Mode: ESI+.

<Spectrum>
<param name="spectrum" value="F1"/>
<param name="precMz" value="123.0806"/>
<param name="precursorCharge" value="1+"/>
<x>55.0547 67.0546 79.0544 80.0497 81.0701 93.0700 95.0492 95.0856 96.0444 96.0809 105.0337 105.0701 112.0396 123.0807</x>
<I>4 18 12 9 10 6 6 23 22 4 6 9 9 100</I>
<label>"C4H7+ (C4H4O lost)" "C5H7+ (C3H4O lost)" "C6H7+ (C2H4O lost)" "" "C6H9+ (C2H2O lost)" "C7H9+ (CH2O lost)" "C6H7O+ (C2H4 lost)" "C7H11+ (CO lost)" "" "" "" "C8H9+ (H2O lost)" "" "C8H11O+ precursor"</label>
</Spectrum>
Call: Ion C8H11O+, likely [M+H]+ of C8H10O; structure open. Eluted at 85 s.
Candidates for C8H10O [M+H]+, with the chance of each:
  2-Phenylethanol, OCCc1ccccc1 0.07
  1-Phenylethanol, CC(O)c1ccccc1 0.05
  2-Ethylphenol, CCc1ccccc1O 0.05
  other 0.83

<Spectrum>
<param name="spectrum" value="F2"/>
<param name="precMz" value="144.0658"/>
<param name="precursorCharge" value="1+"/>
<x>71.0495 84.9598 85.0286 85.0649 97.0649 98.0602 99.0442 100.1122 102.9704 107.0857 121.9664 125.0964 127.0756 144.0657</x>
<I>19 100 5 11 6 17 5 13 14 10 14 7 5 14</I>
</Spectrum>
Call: Composition C6H10NO3+; not identified further. This ion alone may not settle the call. Much of the strong signal is not assigned to this ion. Eluted at 74 s.

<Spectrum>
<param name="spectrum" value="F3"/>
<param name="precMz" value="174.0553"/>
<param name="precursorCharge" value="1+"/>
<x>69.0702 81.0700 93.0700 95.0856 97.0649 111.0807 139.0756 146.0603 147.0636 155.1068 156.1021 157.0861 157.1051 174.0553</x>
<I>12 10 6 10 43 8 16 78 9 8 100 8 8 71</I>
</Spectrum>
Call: Ion C10H8NO2+, likely [M+H]+ of C10H7NO2; structure open. Much of the strong signal is not assigned to this ion. Eluted at 86 s.

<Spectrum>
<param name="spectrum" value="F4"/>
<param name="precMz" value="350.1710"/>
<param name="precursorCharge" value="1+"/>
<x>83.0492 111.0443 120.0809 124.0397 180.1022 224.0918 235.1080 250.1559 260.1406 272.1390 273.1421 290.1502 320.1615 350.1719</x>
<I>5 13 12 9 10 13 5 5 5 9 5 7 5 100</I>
<label>"C5H7O+" "C6H7O2+" "C8H10N+" "C6H6NO2+" "C10H14NO2+" "C11H14NO4+" "C12H15N2O3+" "C13H20N3O2+" "C14H18N3O2+ (C3H6O3 lost)" "C15H18N3O2+ (C2H6O3 lost)" "" "C15H20N3O3+ (C2H4O2 lost)" "C16H22N3O4+ (CH2O lost)" "C17H24N3O5+ precursor"</label>
</Spectrum>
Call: Ion formula probably C17H24N3O5+. This scan alone may not settle the call. Eluted at 80 s.
Candidates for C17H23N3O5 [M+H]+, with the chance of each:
  CC(=O)Nc1c([N+](=O)[O-])cc2c(c1N1CCCC1)CC(O)C(C)(C)O2 0.24
  other 0.76

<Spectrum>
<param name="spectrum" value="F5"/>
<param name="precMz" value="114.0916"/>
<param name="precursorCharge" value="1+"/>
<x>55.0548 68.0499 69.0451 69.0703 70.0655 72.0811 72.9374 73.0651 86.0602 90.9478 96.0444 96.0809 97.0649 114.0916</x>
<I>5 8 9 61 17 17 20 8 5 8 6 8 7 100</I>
<label>"C4H7+ (C2H5NO lost)" "C4H6N+ (C2H6O lost)" "" "C5H9+ (CH3NO lost)" "C4H8N+ (C2H4O lost)" "C4H10N+ (C2H2O lost)" "" "C4H9O+ (C2H3N lost)" "C4H8NO+ (C2H4 lost)" "" "" "C6H10N+ (H2O lost)" "C6H9O+ (NH3 lost)" "C6H12NO+ precursor"</label>
</Spectrum>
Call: Ion C6H12NO+, likely [M+H]+ of C6H11NO; structure open. Eluted at 77 s.
Candidates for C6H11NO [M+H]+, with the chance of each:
  Caprolactam, OC1=NCCCCC1 0.25
  3-iminohexan-2-one, CCCC(=N)C(C)=O 0.05
  other 0.70

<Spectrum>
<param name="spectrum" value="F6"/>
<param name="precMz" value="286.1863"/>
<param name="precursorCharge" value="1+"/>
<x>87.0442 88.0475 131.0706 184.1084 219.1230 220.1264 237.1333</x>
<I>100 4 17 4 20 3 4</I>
<label>"C4H7O2+" "" "C6H11O3+" "" "C10H19O5+ (CH9NO2 lost)" "" "C10H21O6+ (CH7NO lost)"</label>
</Spectrum>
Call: Ion C11H28NO7+, likely [M+NH4]+ of C11H24O7; structure open. Eluted at 86 s.
Candidates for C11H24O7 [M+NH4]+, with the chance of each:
  COC(O)COCCOCCOCCOCCO 0.15
  other 0.85

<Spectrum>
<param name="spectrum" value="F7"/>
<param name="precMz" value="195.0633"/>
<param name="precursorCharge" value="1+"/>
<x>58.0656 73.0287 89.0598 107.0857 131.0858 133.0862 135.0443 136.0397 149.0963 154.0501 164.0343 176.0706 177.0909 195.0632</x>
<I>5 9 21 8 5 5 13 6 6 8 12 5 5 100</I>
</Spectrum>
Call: Fragments with one fitting formula: 154.0501 C7H8NO3+, 89.0598 C4H9O2+, 73.0287 C3H5O2+, 58.0656 C3H8N+. Commonly read as 89.0598 (polyethylene glycol unit), though other structures fit. No formula scored well. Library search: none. Eluted at 90 s.

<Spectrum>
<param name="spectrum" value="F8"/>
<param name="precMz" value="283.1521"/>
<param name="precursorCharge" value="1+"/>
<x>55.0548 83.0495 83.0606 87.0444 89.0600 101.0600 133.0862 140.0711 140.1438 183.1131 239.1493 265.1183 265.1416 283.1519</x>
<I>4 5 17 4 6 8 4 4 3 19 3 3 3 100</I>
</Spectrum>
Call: Ion formula probably C13H24NaO5+. The call may need more than this one scan. Eluted at 80 s.

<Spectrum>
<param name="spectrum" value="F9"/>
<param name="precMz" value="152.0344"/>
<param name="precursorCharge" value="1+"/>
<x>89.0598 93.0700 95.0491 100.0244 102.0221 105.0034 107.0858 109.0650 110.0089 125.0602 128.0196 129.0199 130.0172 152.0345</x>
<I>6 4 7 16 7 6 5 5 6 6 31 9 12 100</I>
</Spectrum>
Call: Fragments with one fitting formula: 89.0598 C4H9O2+. Commonly read as 89.0598 (polyethylene glycol unit), though other structures fit. No formula scored well. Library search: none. Eluted at 80 s.

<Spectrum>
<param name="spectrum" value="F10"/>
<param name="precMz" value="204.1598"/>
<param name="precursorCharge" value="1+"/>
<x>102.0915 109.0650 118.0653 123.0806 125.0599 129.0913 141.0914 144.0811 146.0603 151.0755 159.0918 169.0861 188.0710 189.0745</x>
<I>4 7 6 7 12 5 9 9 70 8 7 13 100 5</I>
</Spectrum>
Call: Ion formula probably C10H22NO3+. The call may need more than this one scan. Much of the strong signal is not assigned to this ion. Eluted at 74 s.

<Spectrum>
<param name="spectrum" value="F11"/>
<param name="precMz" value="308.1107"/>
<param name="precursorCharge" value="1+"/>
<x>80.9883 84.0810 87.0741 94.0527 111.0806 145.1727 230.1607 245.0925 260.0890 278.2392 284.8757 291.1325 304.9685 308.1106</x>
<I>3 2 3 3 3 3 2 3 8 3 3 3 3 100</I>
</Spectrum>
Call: Ion formula probably C13H19NNaO6+. This scan alone may not settle the call. Eluted at 78 s.

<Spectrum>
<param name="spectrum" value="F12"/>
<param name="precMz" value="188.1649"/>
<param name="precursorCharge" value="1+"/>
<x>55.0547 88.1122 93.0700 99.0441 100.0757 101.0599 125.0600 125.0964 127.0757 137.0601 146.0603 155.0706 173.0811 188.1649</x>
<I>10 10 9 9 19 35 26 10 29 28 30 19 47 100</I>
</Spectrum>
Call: Ion C10H22NO2+, likely [M+H]+ of C10H21NO2; structure open. Much of the strong signal is not assigned to this ion. Eluted at 77 s.

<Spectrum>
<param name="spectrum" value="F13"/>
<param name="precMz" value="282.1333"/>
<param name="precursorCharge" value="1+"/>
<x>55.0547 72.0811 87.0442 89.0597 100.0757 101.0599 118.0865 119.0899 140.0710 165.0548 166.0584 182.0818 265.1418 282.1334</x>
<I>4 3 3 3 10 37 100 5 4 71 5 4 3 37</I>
<label>"" "" "" "" "C5H10NO+" "C5H9O2+" "C5H12NO2+" "" "C7H10NO2+" "C9H9O3+" "" "C9H12NO3+" "" "C14H20NO5+ precursor"</label>
</Spectrum>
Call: Ion formula probably C14H20NO5+. Eluted at 86 s.

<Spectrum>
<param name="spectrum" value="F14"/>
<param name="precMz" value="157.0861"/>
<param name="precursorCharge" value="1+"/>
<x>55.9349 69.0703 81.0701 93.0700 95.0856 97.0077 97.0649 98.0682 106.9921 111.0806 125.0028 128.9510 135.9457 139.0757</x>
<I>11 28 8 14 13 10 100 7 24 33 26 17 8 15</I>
<label>"" "C5H9+ (C3H4O3 lost)" "C6H9+ (C2H4O3 lost)" "C7H9+ (CH2O2 + H2O lost)" "C7H11+ (CH2O3 lost)" "" "C6H9O+ (C2H4O2 lost)" "" "" "C7H11O+ (CH2O2 lost)" "" "" "" "C8H11O2+ (H2O lost)"</label>
</Spectrum>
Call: Ion C8H13O3+, likely [M+H]+ of C8H12O3; structure open. Eluted at 82 s.

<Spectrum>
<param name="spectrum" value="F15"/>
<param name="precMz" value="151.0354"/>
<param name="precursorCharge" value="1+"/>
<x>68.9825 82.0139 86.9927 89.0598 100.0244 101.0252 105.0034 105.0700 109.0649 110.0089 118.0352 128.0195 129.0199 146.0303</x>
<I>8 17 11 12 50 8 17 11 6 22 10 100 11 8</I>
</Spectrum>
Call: Reads as magnesium adduct ion (MgC5H7N2O2+). Eluted at 84 s.

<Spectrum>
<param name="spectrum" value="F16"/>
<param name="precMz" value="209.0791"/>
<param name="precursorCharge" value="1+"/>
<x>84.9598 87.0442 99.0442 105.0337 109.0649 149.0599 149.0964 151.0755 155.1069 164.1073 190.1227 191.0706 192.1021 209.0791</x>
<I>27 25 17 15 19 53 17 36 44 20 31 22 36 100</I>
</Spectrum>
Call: Ion formula probably C9H14NaO4+. This ion alone may not settle the call. Eluted at 82 s.

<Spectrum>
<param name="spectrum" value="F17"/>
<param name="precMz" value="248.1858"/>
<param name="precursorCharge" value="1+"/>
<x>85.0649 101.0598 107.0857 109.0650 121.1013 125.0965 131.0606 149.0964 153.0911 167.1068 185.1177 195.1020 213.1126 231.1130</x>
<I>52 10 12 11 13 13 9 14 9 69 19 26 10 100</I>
<label>"C5H9O+" "C5H9O2+" "C8H11+" "C7H9O+" "C9H13+" "C8H13O+" "" "C10H13O+ (C2H13NO3 lost)" "C9H13O2+ (C3H13NO2 lost)" "C10H15O2+ (C2H11NO2 lost)" "C10H17O3+ (C2H9NO lost)" "" "" ""</label>
</Spectrum>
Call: Ion formula probably C12H26NO4+. Eluted at 91 s.

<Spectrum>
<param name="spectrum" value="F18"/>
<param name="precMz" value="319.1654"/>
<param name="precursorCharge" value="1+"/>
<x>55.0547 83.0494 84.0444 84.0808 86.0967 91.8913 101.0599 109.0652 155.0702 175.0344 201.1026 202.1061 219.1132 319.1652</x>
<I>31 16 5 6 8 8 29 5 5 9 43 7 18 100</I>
<label>"C4H7+" "C5H7O+" "C4H6NO+" "C5H10N+" "C5H12N+" "" "C5H9O2+" "C7H9O+" "C8H11O3+" "" "C12H13N2O+" "" "C12H15N2O2+" "C17H23N2O4+ precursor"</label>
</Spectrum>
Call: Ion formula probably C17H23N2O4+. This ion alone may not settle the call. Eluted at 85 s.

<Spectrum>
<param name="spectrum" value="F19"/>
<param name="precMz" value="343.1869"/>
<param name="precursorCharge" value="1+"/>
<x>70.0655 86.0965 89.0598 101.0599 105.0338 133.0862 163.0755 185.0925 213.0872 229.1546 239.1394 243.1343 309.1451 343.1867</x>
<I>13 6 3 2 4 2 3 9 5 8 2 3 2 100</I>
<label>"C4H8N+" "C5H12N+" "C4H9O2+" "C5H9O2+" "C7H5O+" "C6H13O3+" "C10H11O2+" "C8H13N2O3+" "C9H13N2O4+" "C11H21N2O3+" "C12H19N2O3+" "C11H19N2O4+" "C15H21N2O5+ (CH6O lost)" "C16H27N2O6+ precursor"</label>
</Spectrum>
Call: Ion formula probably C16H27N2O6+. Eluted at 79 s.

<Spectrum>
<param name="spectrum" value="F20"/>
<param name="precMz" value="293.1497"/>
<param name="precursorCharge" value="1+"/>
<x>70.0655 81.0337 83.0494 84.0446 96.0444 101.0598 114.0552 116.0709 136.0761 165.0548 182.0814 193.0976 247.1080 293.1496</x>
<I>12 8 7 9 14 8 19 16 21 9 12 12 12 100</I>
<label>"C4H8N+" "C5H5O+" "C5H7O+" "C4H6NO+" "C5H6NO+" "C5H9O2+" "C5H8NO2+" "C5H10NO2+" "C8H10NO+" "C9H9O3+" "C9H12NO3+" "C10H13N2O2+" "C13H15N2O3+ (C2H6O lost)" "C15H21N2O4+ precursor"</label>
</Spectrum>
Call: Ion formula probably C15H21N2O4+. Class: Carboxylic acids and derivatives. Eluted at 85 s.

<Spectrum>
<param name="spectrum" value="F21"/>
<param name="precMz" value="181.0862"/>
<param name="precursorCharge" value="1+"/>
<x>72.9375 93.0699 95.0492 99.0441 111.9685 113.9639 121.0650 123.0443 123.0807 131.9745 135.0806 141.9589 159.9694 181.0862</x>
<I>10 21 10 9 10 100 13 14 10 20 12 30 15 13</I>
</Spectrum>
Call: Ion formula probably C10H13O3+. Much of the strong signal is not assigned to this ion. Eluted at 87 s.

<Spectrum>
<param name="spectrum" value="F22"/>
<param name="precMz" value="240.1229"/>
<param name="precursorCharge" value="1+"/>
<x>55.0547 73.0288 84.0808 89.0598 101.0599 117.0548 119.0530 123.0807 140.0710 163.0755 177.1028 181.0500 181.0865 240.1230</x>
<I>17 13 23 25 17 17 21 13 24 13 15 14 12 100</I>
<label>"C4H7+" "C3H5O2+" "C5H10N+" "C4H9O2+" "C5H9O2+" "C5H9O3+" "" "C8H11O+" "C7H10NO2+" "C10H11O2+ (C2H7NO2 lost)" "" "C9H9O4+ (C3H9N lost)" "C10H13O3+ (C2H5NO lost)" "C12H18NO4+ precursor"</label>
</Spectrum>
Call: Ion formula probably C12H18NO4+. Eluted at 90 s.

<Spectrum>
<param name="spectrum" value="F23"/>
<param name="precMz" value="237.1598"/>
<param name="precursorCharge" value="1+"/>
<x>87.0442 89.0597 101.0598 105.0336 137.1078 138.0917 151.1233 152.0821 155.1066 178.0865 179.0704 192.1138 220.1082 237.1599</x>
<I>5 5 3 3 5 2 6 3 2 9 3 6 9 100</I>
<label>"C4H7O2+" "" "C5H9O2+" "C7H5O+" "C8H13N2+" "C8H12NO+ (C5H9NO lost)" "C9H15N2+ (C4H6O2 lost)" "" "C9H15O2+ (C4H6N2 lost)" "C10H12NO2+ (C3H9N lost)" "" "C12H16O2+•" "" "C13H21N2O2+ precursor"</label>
</Spectrum>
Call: Ion formula probably C13H21N2O2+. This scan alone may not settle the call. Eluted at 89 s.

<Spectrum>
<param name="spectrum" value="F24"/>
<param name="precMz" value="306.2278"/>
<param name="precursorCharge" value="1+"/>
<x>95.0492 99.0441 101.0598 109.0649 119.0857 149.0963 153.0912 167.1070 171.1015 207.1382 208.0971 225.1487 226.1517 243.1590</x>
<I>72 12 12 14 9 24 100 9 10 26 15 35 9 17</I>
<label>"C6H7O+" "C5H7O2+" "C5H9O2+" "C7H9O+" "C9H11+" "C10H13O+" "C9H13O2+" "C10H15O2+" "" "C13H19O2+ (C2H13NO3 lost)" "" "C13H21O3+ (C2H11NO2 lost)" "" "C13H23O4+ (C2H9NO lost)"</label>
</Spectrum>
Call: Ion formula probably C15H32NO5+. Eluted at 88 s.

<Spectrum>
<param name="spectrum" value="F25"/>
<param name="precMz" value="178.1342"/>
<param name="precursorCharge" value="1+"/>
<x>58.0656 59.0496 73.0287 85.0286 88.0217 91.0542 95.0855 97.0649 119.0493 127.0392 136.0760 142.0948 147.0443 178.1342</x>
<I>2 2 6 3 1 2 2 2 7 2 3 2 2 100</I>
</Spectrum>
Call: Fragments with one fitting formula: 95.0855 C7H11+, 91.0542 C7H7+, 58.0656 C3H8N+. Commonly read as 91.0542 (benzyl or tropylium), though other structures fit. No formula scored well. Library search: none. Eluted at 79 s.

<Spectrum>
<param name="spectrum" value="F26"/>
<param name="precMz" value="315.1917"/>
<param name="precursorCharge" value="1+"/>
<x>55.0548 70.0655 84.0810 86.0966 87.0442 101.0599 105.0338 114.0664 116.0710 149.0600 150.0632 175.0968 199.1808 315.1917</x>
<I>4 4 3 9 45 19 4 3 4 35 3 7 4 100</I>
<label>"C4H7+" "C4H8N+" "C5H10N+" "C5H12N+" "C4H7O2+" "C5H9O2+" "C7H5O+" "" "C5H10NO2+" "C9H9O2+" "" "C8H15O4+" "C11H23N2O+" "C15H27N2O5+ precursor"</label>
</Spectrum>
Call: Ion formula probably C15H27N2O5+. Eluted at 87 s.

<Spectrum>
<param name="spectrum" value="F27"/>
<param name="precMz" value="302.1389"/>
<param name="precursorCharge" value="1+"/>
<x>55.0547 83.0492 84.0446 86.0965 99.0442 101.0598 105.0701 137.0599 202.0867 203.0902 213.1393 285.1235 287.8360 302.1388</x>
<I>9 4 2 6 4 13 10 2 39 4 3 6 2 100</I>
<label>"C4H7+" "C5H7O+" "C4H6NO+" "C5H12N+" "C5H7O2+" "C5H9O2+" "C8H9+" "C8H9O2+" "C12H12NO2+" "" "" "" "" "C17H20NO4+ precursor"</label>
</Spectrum>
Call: Ion formula probably C17H20NO4+. Eluted at 81 s.

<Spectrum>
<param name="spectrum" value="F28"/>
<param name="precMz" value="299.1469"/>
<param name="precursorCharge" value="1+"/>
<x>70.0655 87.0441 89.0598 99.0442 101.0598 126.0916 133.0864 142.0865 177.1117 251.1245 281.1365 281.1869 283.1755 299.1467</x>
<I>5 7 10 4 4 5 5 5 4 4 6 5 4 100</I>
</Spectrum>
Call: Neutral losses: H2O to 281.1365. Fragments with one fitting formula: 142.0865 C7H12NO2+, 133.0864 C6H13O3+, 126.0916 C7H12NO+, 101.0598 C5H9O2+, 99.0442 C5H7O2+, 89.0598 C4H9O2+, 87.0441 C4H7O2+, 70.0655 C4H8N+. Commonly read as 133.0864 (polyethylene glycol unit), 89.0598 (polyethylene glycol unit), 70.0655 (proline immonium), though other structures fit. No formula scored well. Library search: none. Eluted at 76 s.

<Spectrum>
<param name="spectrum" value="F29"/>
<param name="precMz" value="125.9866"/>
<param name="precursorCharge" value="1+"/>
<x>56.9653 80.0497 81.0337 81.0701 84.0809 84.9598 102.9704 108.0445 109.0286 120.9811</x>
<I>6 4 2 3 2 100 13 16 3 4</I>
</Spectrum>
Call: Reads as calcium adduct ion (CaC3H4NO2+). Eluted at 78 s.

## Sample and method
Source: Homo sapiens
Mass spectrometer: Q Exactive
Study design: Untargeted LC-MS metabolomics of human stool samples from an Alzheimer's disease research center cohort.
This injection: material: stool
Data set: U19 Stanford ADRC Samples
Keywords: metabolomics, stool samples
Accession: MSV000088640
